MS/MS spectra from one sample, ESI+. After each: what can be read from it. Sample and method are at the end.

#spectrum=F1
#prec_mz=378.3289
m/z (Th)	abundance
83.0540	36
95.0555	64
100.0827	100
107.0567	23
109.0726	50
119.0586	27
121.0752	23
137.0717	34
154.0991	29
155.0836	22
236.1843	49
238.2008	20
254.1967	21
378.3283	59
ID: Unassigned. tR 4.1 min.

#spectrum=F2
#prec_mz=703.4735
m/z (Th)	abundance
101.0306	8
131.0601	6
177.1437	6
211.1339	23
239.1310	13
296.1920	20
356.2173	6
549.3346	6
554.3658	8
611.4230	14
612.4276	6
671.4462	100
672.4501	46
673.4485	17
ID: Neutral losses: CH4O to 671.4462. Fragments with one fitting formula: 131.0601 C8H7N2+. tR 3.7 min.

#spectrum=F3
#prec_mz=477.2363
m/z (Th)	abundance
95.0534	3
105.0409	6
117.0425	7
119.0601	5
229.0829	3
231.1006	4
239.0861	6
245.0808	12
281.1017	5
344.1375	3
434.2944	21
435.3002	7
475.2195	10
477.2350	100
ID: Fragments with one fitting formula: 119.0601 C7H7N2+. tR 4.3 min.

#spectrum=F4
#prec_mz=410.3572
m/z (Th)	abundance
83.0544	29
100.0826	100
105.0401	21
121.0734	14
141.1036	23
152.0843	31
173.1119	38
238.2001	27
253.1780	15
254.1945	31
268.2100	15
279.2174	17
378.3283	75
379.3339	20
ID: Not annotated. tR 4.0 min.

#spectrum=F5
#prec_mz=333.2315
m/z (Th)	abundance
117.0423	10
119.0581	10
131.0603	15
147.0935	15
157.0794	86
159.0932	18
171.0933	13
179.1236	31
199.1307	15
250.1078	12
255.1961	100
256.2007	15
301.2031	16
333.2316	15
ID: Fragments with one fitting formula: 131.0603 C8H7N2+. tR 2.6 min.

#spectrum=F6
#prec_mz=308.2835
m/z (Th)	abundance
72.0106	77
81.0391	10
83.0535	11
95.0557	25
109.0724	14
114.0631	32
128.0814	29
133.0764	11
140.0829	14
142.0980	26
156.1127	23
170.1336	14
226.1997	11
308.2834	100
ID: No annotation. tR 4.4 min.

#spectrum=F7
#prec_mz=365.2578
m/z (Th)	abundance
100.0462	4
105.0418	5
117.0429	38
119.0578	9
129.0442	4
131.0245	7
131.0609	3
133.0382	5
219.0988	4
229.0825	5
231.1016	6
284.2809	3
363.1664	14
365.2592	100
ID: Fragments with one fitting formula: 131.0609 C8H7N2+, 129.0442 C8H5N2+. tR 4.2 min.

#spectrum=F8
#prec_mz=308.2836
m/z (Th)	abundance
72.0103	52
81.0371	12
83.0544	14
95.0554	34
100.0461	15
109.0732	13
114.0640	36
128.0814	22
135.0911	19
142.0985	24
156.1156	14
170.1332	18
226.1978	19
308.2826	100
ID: Not annotated. tR 4.4 min.

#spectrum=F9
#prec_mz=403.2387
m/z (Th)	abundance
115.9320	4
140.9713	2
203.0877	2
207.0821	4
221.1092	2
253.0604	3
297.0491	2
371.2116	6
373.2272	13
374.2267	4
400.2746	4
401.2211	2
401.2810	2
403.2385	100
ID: Neutral losses: CH2O to 373.2272, CH4O to 371.2116. tR 2.7 min.

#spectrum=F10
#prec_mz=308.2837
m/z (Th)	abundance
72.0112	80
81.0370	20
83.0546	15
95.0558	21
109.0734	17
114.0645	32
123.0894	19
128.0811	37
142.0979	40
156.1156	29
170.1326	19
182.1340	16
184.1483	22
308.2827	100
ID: No annotation. tR 4.5 min.

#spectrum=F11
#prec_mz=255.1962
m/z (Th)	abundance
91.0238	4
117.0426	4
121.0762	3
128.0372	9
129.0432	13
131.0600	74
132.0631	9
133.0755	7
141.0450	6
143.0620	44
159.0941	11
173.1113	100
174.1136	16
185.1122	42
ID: No annotation. tR 3.2 min.

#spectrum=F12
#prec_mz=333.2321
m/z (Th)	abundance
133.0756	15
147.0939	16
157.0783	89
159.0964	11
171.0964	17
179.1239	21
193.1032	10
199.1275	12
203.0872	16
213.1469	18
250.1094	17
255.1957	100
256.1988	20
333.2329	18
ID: Fragments with one fitting formula: 133.0756 C8H9N2+. tR 2.7 min.

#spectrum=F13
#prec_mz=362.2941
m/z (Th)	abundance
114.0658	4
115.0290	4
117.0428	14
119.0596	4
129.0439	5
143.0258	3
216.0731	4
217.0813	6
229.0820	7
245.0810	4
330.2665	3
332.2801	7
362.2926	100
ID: Neutral losses: CH4O to 330.2665. Fragments with one fitting formula: 114.0658 C4H8N3O+. tR 4.5 min.

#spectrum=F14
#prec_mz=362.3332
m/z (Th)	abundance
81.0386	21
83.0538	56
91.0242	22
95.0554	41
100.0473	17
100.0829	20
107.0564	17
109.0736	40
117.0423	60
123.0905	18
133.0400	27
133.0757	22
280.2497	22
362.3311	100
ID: Fragments with one fitting formula: 133.0757 C8H9N2+. tR 3.9 min.

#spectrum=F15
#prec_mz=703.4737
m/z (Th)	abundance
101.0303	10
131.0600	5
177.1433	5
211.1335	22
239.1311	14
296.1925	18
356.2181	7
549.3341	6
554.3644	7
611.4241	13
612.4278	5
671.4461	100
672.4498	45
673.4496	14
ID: Neutral losses: CH4O to 671.4461. Fragments with one fitting formula: 131.0600 C8H7N2+. tR 3.8 min.

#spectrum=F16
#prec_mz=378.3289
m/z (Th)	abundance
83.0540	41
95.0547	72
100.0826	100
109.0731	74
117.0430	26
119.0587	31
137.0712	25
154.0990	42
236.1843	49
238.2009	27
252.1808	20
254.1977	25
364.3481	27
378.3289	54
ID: Fragments with one fitting formula: 137.0712 C7H9N2O+. tR 4.1 min.

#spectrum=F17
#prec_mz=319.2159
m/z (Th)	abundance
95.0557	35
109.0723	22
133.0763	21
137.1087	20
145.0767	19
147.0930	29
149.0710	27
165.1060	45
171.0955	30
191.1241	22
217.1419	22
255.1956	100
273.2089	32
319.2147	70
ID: Neutral losses: CH2O2 to 273.2089. Fragments with one fitting formula: 133.0763 C8H9N2+. tR 2.1 min.

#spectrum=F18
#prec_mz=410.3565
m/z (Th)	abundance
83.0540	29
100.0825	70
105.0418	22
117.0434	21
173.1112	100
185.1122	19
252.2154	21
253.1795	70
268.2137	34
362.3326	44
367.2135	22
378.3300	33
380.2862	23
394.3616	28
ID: Neutral losses: CH4O to 378.3300. tR 4.0 min.

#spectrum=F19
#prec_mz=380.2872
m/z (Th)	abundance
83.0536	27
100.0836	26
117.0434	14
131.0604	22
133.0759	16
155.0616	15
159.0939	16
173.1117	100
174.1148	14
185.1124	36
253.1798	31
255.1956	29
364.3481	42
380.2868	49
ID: Fragments with one fitting formula: 133.0759 C8H9N2+, 131.0604 C8H7N2+. tR 4.3 min.

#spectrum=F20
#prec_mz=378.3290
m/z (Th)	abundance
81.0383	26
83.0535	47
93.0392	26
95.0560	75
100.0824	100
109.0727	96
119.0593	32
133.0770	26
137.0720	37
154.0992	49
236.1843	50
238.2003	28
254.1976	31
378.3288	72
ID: No annotation. tR 4.1 min.

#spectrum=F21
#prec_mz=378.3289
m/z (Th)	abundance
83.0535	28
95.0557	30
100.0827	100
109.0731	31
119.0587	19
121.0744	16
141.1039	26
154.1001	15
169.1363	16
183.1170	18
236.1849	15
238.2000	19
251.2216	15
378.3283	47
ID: Not annotated. tR 4.2 min.

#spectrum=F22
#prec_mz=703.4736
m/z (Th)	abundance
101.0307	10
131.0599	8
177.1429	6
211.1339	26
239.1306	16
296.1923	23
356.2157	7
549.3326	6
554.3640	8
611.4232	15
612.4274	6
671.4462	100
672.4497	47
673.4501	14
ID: Neutral losses: CH4O to 671.4462. Fragments with one fitting formula: 131.0599 C8H7N2+. tR 3.7 min.

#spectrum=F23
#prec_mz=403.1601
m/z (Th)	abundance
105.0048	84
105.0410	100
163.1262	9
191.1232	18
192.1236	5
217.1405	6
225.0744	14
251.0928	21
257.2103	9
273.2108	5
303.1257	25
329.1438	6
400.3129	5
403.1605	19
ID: Ranked ion formulas (unconfirmed): C20H24FN4O2S+, score 0.88. If right, neutral C20H23FN4O2S, [M+H]+. Under C20H24FN4O2S+: fragments: 303.1257 C15H16FN4O2+, 251.0928 C14H11N4O+, 225.0744 C12H14FOS+, 191.1232 C13H16F+. tR 3.5 min.

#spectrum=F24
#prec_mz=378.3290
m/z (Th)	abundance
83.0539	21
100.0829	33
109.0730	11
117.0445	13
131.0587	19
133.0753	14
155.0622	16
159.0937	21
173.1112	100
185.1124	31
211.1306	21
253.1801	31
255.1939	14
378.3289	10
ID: Fragments with one fitting formula: 117.0445 C7H5N2+. tR 4.3 min.

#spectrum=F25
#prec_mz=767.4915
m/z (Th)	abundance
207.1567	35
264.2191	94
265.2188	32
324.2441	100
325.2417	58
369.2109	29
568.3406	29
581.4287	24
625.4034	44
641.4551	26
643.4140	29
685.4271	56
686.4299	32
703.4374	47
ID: No confident match or formula. tR 3.2 min.

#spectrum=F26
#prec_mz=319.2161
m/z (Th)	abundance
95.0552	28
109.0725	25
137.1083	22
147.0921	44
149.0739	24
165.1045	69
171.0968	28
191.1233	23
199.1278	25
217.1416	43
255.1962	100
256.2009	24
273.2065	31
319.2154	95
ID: Fragments with one fitting formula: 147.0921 C9H11N2+. tR 2.0 min.

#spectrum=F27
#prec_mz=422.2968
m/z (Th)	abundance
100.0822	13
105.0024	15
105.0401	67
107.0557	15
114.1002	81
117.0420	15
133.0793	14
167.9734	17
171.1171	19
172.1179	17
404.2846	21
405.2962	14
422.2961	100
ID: Neutral losses: H2O to 404.2846. Fragments with one fitting formula: 171.1171 C13H15+. tR 4.5 min.

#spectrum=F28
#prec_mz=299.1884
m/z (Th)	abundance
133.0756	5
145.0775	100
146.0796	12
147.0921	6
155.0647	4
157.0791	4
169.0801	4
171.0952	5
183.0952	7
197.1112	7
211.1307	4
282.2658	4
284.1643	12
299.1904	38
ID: Fragments with one fitting formula: 147.0921 C9H11N2+. Ranked ion formulas (unconfirmed): C16H28ClN2O+, score 0.09. tR 1.7 min.

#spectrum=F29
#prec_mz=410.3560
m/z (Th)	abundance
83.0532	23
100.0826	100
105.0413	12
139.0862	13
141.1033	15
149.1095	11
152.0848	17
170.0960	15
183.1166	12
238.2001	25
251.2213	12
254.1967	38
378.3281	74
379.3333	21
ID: Neutral losses: CH4O to 378.3281. Fragments with one fitting formula: 170.0960 C12H12N+, 139.0862 C7H11N2O+. tR 4.1 min.

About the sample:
Source: Moorena bouillonii
MS platform: impact HD
Sample metadata: setting: Guam; extract: dichloromethane-methanol (2:1); shrimp association: nonshrimp; latitude and longitude as deposited: 13.44 N, 144.64 E; material: cyanobacterial biomass
Study: Moorena bouillonii extracts
